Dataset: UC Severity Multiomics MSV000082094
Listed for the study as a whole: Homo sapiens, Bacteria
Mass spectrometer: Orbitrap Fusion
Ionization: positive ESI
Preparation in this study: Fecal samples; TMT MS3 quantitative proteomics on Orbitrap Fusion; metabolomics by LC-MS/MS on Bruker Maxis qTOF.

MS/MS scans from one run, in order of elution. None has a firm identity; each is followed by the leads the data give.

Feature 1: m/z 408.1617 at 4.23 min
>33%: m/z 271.097 [C16H15O4+], 313.105 [C18H17O5+], 355.117 [C20H19O6+]
8-33%: m/z 243.147, 276.076, 281.078 [C17H13O4+], 283.091, 301.108 [C17H17O5+], 314.108, 356.114 [C19H18NO6+]
<8%: m/z 77.041, 109.098, 141.073, 151.064, 154.049 [C7H8NO3+], 170.061, 181.106 [C7H17O5+], 194.031, 204.031, 208.046, 217.071 [C9H13O6+], 242.079 [C14H12NO3+], 254.088, 272.104 [C19H14NO+], 298.084, 299.093, 310.157, 374.085
Best ion formula, uncertain: C20H26NO8+.

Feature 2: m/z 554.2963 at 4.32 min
>33%: m/z 120.079, 165.102 [C9H13N2O+], 242.081 [C14H12NO3+], 259.109, 276.132 [C14H18N3O3+]
8-33%: m/z 86.098, 124.073, 133.091, 147.116 [C11H15+], 166.087, 166.107, 186.093, 196.148, 197.123 [C5H17N4O4+], 214.086 [C13H12NO2+], 214.153 [C10H20N3O2+], 229.153 [C11H21N2O3+], 248.133 [C8H18N5O4+], 250.082 [C11H12N3O4+], 277.136, 278.145 [C9H20N5O5+], 279.165 [C10H23N4O5+], 280.174, 389.221 [C25H29N2O2+]
<8%: m/z 131.052, 137.059 [C8H9O2+], 221.111, 341.257 [C22H33N2O+]
C29H40N5O6+; most likely C29H39N5O6 as [M+H]+. No structure assigned. Likely class: Polypeptides.
Chance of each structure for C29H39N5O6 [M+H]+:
  CC(C)CC(NC(=O)C(CCC(N)=O)NC(=O)C(N)Cc1ccccc1)C(=O)NC(Cc1ccccc1)C(=O)O (in silico): 11%
  CCC(C)C(NC(=O)C(CCC(N)=O)NC(=O)C(N)Cc1ccccc1)C(=O)NC(Cc1ccccc1)C(=O)O (in silico): 6%
  not listed: 83%

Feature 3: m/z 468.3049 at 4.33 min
>33%: m/z 110.072 [C5H8N3+], 156.075 [C6H10N3O2+], 207.087 [C11H13NO3+•], 468.301 [precursor]
8-33%: m/z 107.084 [C8H11+], 120.081 [C8H10N+], 158.075, 173.119 [C12H15N+•], 180.103, 182.101 [C6H16NO5+], 206.081 [C11H12NO3+], 206.099, 223.084 [C11H13NO4+•], 232.066, 235.099 [C16H13NO+•], 236.094, 251.096, 277.232, 297.151, 323.144, 422.301 [C23H40N3O4+], 450.286
<8%: m/z 95.062, 125.100, 177.110, 192.072, 205.097 [C11H13N2O2+], 406.294
C24H42N3O6+; most likely C24H41N3O6 as [M+H]+. No structure assigned. This scan alone may not settle the call.

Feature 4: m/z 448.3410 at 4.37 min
>33%: m/z 430.331 [C27H44NO3+]
8-33%: m/z 128.073, 161.134, 273.227, 431.332
<8%: m/z 93.073, 100.076 [C5H10NO+], 121.102, 140.107, 142.119, 143.990, 147.116 [C11H15+], 153.054 [C8H9O3+], 156.102 [C8H14NO2+], 162.142, 177.011, 180.099, 181.103, 183.092, 185.133 [C14H17+], 208.048, 227.184, 235.095, 301.155, 301.256, 404.313 [C25H42NO3+], 412.325, 448.344 [precursor]
The ion is C27H46NO4+. Likely class: Steroids and steroid derivatives. This scan alone may not settle the call.

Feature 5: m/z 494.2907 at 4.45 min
>33%: m/z 396.324 [C27H42NO+], 414.333 [C27H44NO2+]
8-33%: m/z 397.323, 415.338, 494.292 [precursor]
<8%: m/z 86.058, 127.115, 137.058, 137.093, 139.094, 146.058, 152.033, 161.102, 162.103, 182.039, 223.110, 239.106, 257.059, 266.140, 281.079, 301.147, 334.132, 348.139, 394.312, 398.335, 416.337, 417.233, 428.302
C27H44NO5S+; most likely C27H43NO5S as [M+H]+. No structure assigned.

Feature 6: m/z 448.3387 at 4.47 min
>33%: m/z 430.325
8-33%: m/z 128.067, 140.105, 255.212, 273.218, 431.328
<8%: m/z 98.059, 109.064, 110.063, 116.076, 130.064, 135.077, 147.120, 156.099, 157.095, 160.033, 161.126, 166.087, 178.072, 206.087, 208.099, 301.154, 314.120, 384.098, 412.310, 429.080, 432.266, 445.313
The ion is C27H46NO4+. This scan alone may not settle the call.

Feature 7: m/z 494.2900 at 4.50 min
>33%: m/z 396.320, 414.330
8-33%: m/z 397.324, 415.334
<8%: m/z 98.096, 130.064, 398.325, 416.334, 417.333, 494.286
Best ion formula, uncertain: C27H44NO5S+. This scan alone may not settle the call. Much of the strong signal is not assigned to this ion.

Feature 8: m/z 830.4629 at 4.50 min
>33%: m/z 279.131, 356.214, 475.254
8-33%: m/z 169.133 [C9H17N2O+], 197.127 [C10H17N2O2+], 225.117, 243.129 [C6H19N4O6+], 280.136, 357.216, 453.267, 454.271, 476.253, 552.338
<8%: m/z 86.098, 199.179, 204.084, 209.073, 244.137, 281.140, 310.208 [C11H28N5O5+], 321.102, 328.220, 329.227, 358.214, 373.124, 524.344, 553.338, 812.463
Best ion formula, uncertain: C41H64N7O11+.

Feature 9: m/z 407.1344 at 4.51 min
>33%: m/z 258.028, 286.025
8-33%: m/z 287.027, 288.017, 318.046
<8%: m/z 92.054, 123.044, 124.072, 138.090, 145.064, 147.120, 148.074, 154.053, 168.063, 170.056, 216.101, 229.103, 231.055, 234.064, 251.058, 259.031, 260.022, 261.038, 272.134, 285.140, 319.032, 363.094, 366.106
Likely Amlodipine metabolite M9, CCOC(=O)c1c(COCCN)nc(C)c(C(=O)OC)c1-c1ccccc1Cl (C20H23ClN2O5, [M+H]+). Much of the strong signal is not assigned to this ion.

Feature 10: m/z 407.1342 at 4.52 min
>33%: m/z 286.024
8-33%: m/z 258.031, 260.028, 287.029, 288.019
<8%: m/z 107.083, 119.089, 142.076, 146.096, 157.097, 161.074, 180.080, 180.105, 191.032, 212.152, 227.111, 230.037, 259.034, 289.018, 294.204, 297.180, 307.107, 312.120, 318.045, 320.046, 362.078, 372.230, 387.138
The ion is C20H24ClN2O5+. Much of the strong signal is not assigned to this ion.

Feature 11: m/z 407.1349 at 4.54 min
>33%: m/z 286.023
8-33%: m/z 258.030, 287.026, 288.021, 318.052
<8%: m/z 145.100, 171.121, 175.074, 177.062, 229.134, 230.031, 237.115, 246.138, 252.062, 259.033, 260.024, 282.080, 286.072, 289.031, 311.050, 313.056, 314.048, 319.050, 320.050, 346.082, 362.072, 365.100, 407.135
[M+H]+ of C20H23ClN2O5: Amlodipine metabolite M9, CCOC(=O)c1c(COCCN)nc(C)c(C(=O)OC)c1-c1ccccc1Cl. Much of the strong signal is not assigned to this ion.

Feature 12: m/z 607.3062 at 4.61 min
>33%: m/z 180.101 [C10H14NO2+]
8-33%: m/z 181.101 [C14H13+], 303.169 [C17H23N2O3+], 305.144 [C11H21N4O6+]
<8%: m/z 81.055, 81.069, 89.060, 94.062, 96.081, 110.051, 124.074 [C7H10NO+], 125.077, 128.064, 133.085, 142.095, 158.082, 161.024, 164.066, 166.086, 177.113, 182.079, 203.113, 301.150 [C12H21N4O5+], 317.153, 330.101, 355.260, 413.190, 543.144
C33H43N4O7+; most likely C33H42N4O7 as [M+H]+. No structure assigned. This scan alone may not settle the call.

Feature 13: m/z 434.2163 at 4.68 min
>33%: m/z 207.091 [C14H11N2+]
8-33%: m/z 178.078 [C14H10+•], 179.082, 180.082, 190.062 [C11H10O3+•], 192.075 [C9H10N3O2+], 206.083 [C14H10N2+•], 208.094, 235.092 [C11H13N3O3+•]
<8%: m/z 97.064, 130.062, 136.081, 154.125, 159.082, 165.094, 171.073, 181.082, 191.072, 196.073, 200.127 [C10H18NO3+], 203.109, 205.070, 213.158, 236.096, 241.041, 254.115, 263.154 [C18H19N2+], 306.173
The ion is C24H28N5O3+. Likely class: Carboxylic acids and derivatives.
Chance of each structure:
  Valeryl-4-hydroxyvalsartan, CC(O)CCC(=O)N(Cc1ccc(-c2ccccc2-c2nn[nH]n2)cc1)C(C(=O)O)C(C)C as [M+H-H2O]+: 30%
  C=CCCC(=O)N(Cc1ccc(-c2ccccc2-c2nn[nH]n2)cc1)C(C(=O)O)C(C)C as [M+H]+: 14%
  not listed: 56%

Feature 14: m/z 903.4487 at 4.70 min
>33%: m/z 207.089 [C11H13NO3+•], 235.095, 352.174, 434.215, 452.225
8-33%: m/z 208.092, 236.097, 306.170, 353.177, 435.220, 453.231
<8%: m/z 154.121, 179.084 [C14H11+], 180.081, 200.126, 218.136, 289.122, 307.168, 354.178, 378.211, 406.208, 416.218, 436.217, 452.111, 454.240, 474.206, 496.198
Best ion formula, uncertain: C48H59N10O8+. Another ion of the same compound would help confirm this.

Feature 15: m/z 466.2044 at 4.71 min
>33%: m/z 180.076 [C8H10N3O2+], 190.063 [C14H8N+], 207.090 [C14H11N2+], 235.096
8-33%: m/z 153.071, 179.106 [C11H15O2+], 191.065, 206.087 [C5H12N5O4+], 208.093
<8%: m/z 108.045 [C6H6NO+], 109.099, 123.082, 159.117 [C12H15+], 178.074, 179.083 [C14H11+], 180.104, 192.068, 193.066, 195.093, 205.074 [C14H9N2+], 226.093 [C8H12N5O3+], 233.098, 251.174 [C14H23N2O2+], 266.215, 271.209, 291.103, 316.173, 323.128
C24H28N5O5+; most likely C24H27N5O5 as [M+H]+. No structure assigned. This scan alone may not settle the call.
Chance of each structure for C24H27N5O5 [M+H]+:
  CC(C)C(C(=O)O)N(Cc1ccc(-c2ccccc2-c2nn[nH]n2)cc1)C(=O)CCCC(=O)O (in silico): 20%
  not listed: 80%
